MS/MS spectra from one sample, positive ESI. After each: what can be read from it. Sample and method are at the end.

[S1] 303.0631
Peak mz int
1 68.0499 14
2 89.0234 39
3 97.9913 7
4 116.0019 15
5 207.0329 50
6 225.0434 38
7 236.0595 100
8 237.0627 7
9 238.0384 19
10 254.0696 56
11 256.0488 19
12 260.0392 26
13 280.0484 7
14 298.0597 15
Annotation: Fragments with one fitting formula: 89.0234 C3H5O3+, 68.0499 C4H6N+. RT 1.3 min.

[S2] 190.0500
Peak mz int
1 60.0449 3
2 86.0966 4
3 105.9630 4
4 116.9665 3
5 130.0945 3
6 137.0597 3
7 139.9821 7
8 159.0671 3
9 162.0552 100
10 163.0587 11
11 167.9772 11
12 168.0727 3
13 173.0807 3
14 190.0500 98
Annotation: [M+H]+ of C10H7NO3, probably Kynurenic acid, O=C(O)c1cc(=O)c2ccccc2[nH]1. Confidence 0.75. RT 1.5 min.
Chance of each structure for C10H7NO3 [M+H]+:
Kynurenic acid, O=C(O)c1cc(=O)c2ccccc2[nH]1: 75%
none of these: 25%

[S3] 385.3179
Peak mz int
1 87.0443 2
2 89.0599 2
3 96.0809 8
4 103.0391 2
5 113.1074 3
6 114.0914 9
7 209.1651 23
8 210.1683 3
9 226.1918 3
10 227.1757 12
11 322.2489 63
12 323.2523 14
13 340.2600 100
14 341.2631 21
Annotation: Candidate ion formulas, none certain: C20H41N4O3+, score 0.43. Precursor loses C2H7N to 340.2600. Fragments with one fitting formula: 96.0809 C6H10N+. RT 1.9 min.

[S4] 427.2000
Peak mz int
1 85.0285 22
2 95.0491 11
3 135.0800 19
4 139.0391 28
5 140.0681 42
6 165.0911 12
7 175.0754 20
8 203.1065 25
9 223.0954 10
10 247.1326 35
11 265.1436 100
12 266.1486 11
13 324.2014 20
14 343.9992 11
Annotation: Fragments with one fitting formula: 85.0285 C4H5O2+. RT 1.6 min.

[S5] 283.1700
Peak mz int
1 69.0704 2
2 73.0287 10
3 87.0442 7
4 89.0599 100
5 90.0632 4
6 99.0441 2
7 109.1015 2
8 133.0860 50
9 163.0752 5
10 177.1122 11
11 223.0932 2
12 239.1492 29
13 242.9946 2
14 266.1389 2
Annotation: Fragments with one fitting formula: 89.0599 C4H9O2+, 87.0442 C4H7O2+, 73.0287 C3H5O2+. RT 1.0 min.

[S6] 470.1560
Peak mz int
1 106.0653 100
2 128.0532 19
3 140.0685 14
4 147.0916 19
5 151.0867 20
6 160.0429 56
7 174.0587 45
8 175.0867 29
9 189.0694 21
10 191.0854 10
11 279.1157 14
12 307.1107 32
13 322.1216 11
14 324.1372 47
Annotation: Fragments with one fitting formula: 147.0916 C9H11N2+, 106.0653 C7H8N+. RT 1.5 min.

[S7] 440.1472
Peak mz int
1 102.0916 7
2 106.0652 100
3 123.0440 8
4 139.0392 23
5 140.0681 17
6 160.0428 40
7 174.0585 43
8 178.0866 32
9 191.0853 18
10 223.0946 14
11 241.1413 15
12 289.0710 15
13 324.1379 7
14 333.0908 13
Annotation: Peaks explained: 174.0585 C7H12NO2S+, 106.0652 C7H8N+. Ion C19H26N3O7S+, likely [M+H]+ of C19H25N3O7S; structure open. Class: Carboxylic acids and derivatives. Confidence 0.87. RT 1.6 min.
Chance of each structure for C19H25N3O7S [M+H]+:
CC(O)C(=O)NC(C(=O)NC(C(=O)O)C1NC(C(=O)O)C(C)(C)S1)c1ccccc1 (in silico): 11%
none of these: 89%

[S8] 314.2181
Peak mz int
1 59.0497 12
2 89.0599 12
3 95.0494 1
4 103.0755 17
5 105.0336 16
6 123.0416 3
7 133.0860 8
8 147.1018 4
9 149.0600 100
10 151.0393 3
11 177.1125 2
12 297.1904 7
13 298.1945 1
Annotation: Peaks explained: 149.0600 C9H9O2+, 133.0860 C6H13O3+, 105.0336 C7H5O+, 103.0755 C5H11O2+, 89.0599 C4H9O2+, 59.0497 C3H7O+. [M+NH4]+ of C13H28O7, probably hexaethylene glycol monomethyl ether, COCCOCCOCCOCCOCCOCCO. Class: Organooxygen compounds. Confidence 0.72. RT 1.9 min.
Chance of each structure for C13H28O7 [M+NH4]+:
hexaethylene glycol monomethyl ether, COCCOCCOCCOCCOCCOCCO: 72%
none of these: 28%

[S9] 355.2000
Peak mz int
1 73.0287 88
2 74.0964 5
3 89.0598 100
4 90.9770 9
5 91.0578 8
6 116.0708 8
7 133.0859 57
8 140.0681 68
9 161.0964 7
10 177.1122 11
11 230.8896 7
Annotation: Fragments with one fitting formula: 116.0708 C5H10NO2+, 89.0598 C4H9O2+, 74.0964 C4H12N+, 73.0287 C3H5O2+. RT 0.9 min.

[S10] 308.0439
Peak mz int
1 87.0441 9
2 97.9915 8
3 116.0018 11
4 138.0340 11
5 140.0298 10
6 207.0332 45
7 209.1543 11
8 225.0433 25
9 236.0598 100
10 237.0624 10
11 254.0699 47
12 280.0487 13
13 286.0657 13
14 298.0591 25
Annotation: Precursor loses CO to 280.0487. Fragments with one fitting formula: 87.0441 C4H7O2+. RT 1.3 min.

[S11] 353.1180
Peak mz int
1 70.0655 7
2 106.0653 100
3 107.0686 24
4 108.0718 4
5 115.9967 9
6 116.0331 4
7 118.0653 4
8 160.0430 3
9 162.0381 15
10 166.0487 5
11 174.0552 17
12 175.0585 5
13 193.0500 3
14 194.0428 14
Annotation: Fragments with one fitting formula: 106.0653 C7H8N+, 70.0655 C4H8N+. RT 1.7 min.

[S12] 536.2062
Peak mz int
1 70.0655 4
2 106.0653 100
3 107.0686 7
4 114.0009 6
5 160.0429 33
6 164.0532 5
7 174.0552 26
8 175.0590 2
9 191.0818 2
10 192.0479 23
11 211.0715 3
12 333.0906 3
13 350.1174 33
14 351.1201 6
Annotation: Assigned ions: 350.1174 C16H20N3O4S+, 160.0429 C6H10NO2S+, 106.0653 C7H8N+. Ion C25H34N3O8S+, likely [M+H]+ of C25H33N3O8S; structure open. Class: Peptidomimetics. Confidence 0.73. RT 1.8 min.

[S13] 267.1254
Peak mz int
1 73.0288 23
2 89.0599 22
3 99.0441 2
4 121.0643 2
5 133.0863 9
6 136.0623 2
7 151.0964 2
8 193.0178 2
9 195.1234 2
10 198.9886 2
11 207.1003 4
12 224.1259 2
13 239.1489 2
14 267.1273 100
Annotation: Candidate ion formulas, none certain: C11H23O5S+, score 0.24. Fragments with one fitting formula: 133.0863 C6H13O3+, 89.0599 C4H9O2+, 73.0288 C3H5O2+. RT 1.1 min.

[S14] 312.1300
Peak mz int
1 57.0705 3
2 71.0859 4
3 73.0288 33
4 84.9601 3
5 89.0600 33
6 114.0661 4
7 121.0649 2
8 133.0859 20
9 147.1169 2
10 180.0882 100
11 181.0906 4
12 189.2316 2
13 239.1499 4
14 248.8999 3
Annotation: Fragment formulas: 180.0882 C7H10N5O+, 89.0600 C4H9O2+, 73.0288 C3H5O2+. [M+H]+ of C12H17N5O5; a weak lead is N2,N2-Dimethylguanosine, CN(C)c1nc2c(ncn2C2OC(CO)C(O)C2O)c(=O)[nH]1 or something close to it. Confidence 0.53. RT 0.8 min.
Chance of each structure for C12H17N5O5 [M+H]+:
N2,N2-Dimethylguanosine, CN(C)c1nc2c(ncn2C2OC(CO)C(O)C2O)c(=O)[nH]1: 17%
OCCNc1ncnc2c1ncn2C1OC(CO)C(O)C1O: 3%
none of these: 80%

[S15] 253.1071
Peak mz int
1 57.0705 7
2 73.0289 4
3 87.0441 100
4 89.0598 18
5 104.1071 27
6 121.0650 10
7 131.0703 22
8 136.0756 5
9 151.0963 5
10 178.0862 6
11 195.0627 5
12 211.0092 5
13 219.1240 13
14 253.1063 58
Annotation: Fragments with one fitting formula: 121.0650 C8H9O+, 104.1071 C5H14NO+, 89.0598 C4H9O2+, 87.0441 C4H7O2+, 57.0705 C4H9+. RT 0.8 min.

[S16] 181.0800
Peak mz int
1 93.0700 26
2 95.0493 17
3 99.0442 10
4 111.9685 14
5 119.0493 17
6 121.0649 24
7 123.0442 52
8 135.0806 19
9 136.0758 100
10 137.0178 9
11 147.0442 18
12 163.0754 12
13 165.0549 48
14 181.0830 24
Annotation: Fragments with one fitting formula: 93.0700 C7H9+. RT 1.4 min.

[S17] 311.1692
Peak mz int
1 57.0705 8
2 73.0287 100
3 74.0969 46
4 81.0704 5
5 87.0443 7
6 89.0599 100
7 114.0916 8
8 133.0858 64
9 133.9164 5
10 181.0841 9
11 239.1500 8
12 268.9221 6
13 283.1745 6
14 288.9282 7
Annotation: Main product ions: 239.1500 C10H23O6+, 133.0858 C6H13O3+, 89.0599 C4H9O2+, 87.0443 C4H7O2+, 73.0287 C3H5O2+, 57.0705 C4H9+. [M+H]+ of C13H26O8; a weak lead is O=COCCOCCOCCOCCOCCOCCO or something close to it. Class: Carboxylic acids and derivatives. Confidence 0.52. RT 1.1 min.
Chance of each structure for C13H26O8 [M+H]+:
O=COCCOCCOCCOCCOCCOCCO: 40%
O=C(O)CCOCCOCCOCCOCCOCCO: 3%
none of these: 57%

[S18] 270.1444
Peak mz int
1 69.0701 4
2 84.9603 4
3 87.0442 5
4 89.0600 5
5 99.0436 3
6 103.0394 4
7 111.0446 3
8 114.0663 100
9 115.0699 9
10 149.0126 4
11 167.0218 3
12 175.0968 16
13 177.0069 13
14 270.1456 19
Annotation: Best ion formula, uncertain: C12H20N3O4+. This ion alone may not settle the call. Confidence 0.56. RT 0.9 min.

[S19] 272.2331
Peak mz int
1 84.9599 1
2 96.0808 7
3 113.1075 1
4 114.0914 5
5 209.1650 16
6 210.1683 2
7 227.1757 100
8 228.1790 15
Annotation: Candidate ion formulas, none certain: C14H30N3O2+, score 0.61. If right, neutral C14H29N3O2, [M+H]+. Precursor loses C2H7N to 227.1757. Fragments with one fitting formula: 96.0808 C6H10N+. RT 1.0 min.

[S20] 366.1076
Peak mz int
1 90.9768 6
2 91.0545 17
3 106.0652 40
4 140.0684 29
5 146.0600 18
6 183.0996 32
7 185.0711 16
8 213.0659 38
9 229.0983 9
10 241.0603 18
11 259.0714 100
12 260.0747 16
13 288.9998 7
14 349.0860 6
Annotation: Fragments with one fitting formula: 106.0652 C7H8N+, 91.0545 C7H7+. RT 1.0 min.

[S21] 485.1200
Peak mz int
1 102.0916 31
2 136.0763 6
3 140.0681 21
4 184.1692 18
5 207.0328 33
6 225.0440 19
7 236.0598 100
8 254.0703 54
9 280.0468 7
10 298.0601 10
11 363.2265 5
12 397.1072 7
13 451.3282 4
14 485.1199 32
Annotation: Fragments with one fitting formula: 136.0763 C8H10NO+, 102.0916 C5H12NO+. RT 1.3 min.

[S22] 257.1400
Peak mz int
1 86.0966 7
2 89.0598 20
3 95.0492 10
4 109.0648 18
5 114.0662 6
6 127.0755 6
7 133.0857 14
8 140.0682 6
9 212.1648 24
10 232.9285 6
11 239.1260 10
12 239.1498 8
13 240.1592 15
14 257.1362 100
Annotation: Fragments with one fitting formula: 89.0598 C4H9O2+, 86.0966 C5H12N+. RT 1.5 min.

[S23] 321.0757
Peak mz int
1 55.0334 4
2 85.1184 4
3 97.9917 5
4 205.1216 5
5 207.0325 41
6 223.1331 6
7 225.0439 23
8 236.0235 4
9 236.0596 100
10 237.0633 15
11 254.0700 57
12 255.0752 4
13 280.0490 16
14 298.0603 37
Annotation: Peaks explained: 254.0700 C11H13ClN3O2+, 236.0596 C11H11ClN3O+, 225.0439 C10H10ClN2O2+, 207.0325 C10H8ClN2O+. Best ion formula, uncertain: C14H14ClN4O3+. Confidence 0.51. RT 1.3 min.

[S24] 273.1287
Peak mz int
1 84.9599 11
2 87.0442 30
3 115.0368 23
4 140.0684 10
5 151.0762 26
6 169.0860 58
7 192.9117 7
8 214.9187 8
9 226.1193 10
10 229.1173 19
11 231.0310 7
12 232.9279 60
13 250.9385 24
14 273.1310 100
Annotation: Reads as inorganic or metal-containing ion. A better scan would help confirm this. Confidence 0.54. RT 0.8 min.

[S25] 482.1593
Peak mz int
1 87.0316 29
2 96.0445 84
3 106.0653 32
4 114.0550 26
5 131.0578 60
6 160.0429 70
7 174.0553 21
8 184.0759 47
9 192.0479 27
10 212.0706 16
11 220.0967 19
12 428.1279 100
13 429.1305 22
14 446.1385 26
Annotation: Candidate ion formulas, none certain: C21H28N3O8S+, score 0.21. Precursor loses 2 H2O to 446.1385, 3 H2O to 428.1279. Fragments with one fitting formula: 114.0550 C5H8NO2+, 106.0653 C7H8N+. RT 1.8 min.

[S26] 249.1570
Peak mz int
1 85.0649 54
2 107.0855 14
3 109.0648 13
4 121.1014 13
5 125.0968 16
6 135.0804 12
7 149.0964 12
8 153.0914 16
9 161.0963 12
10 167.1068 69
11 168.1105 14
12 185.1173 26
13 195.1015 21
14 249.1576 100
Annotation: Ion C12H22N2NaO2+, likely [M+Na]+ of C12H22N2O2; structure open. This ion alone may not settle the call. Confidence 0.72. RT 1.4 min.

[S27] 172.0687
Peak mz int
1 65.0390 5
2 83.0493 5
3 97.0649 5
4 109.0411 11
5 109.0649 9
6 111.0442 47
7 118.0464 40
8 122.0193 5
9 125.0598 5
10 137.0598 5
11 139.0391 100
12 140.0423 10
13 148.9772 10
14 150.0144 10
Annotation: Ion C8H11O4+, likely [M+H]+ of C8H10O4; structure open. The selected precursor is its M+1 isotope peak. Confidence 0.93. RT 1.0 min.

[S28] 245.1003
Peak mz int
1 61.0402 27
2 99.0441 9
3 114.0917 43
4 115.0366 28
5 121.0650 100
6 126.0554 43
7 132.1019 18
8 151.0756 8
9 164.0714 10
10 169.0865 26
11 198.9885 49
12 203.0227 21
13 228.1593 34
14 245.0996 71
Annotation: Best ion formula, uncertain: C9H18NaO6+. A better scan would help confirm this. RT 0.9 min.

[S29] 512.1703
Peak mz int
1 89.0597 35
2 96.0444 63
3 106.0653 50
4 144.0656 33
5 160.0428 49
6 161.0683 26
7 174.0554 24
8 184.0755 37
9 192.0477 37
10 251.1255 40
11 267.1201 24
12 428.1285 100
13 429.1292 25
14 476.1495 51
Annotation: Precursor loses 2 H2O to 476.1495. Fragments with one fitting formula: 144.0656 C6H10NO3+, 106.0653 C7H8N+, 89.0597 C4H9O2+. RT 1.8 min.

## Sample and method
Organism or sample type: Homo sapiens
Instrument: Q Exactive
Sample: time: day 1; extract: ethanol-water (9:1); method: C18 reverse phase, positive ESI, Q Exactive
